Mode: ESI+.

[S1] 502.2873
185.128 100 C9H17N2O2+
201.087 65 C8H13N2O4+
157.133 52 C8H17N2O+
330.166 40 C14H24N3O6+
229.117 37 C10H17N2O4+
201.122 33 C9H17N2O3+
143.117 25 C7H15N2O+
86.097 24
219.097 21 C8H15N2O5+
213.086 19 C9H13N2O4+
171.112 16 C8H15N2O2+
284.198 14
185.092 13 C8H13N2O3+
243.134 13 C11H19N2O4+
318.167 12
300.154 11 C13H22N3O5+
72.082 11
186.132 11
183.113 10 C9H15N2O2+
215.138 9 C10H19N2O3+
110.071 9 C5H8N3+
202.091 9
233.112 8 C9H17N2O5+
147.076 7 C5H11N2O3+
314.172 7
158.138 7
70.066 6 C4H8N+
230.118 6
187.106 6 C8H15N2O3+
102.055 6 C4H8NO2+
413.236 5 C19H33N4O6+ (loss of C3H7NO2)
229.152 5
202.127 5
130.047 5
331.169 5
129.101 5 C6H13N2O+
-> Ion C22H40N5O8+, likely [M+H]+ of C22H39N5O8; structure open. Retention 166 s.

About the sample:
Species: Mus musculus
Instrument: impact
Study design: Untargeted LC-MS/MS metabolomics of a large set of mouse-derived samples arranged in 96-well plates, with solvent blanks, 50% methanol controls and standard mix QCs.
Method: C18 RP-UHPLC, Bruker Maxis Impact, positive mode LC-MS/MS
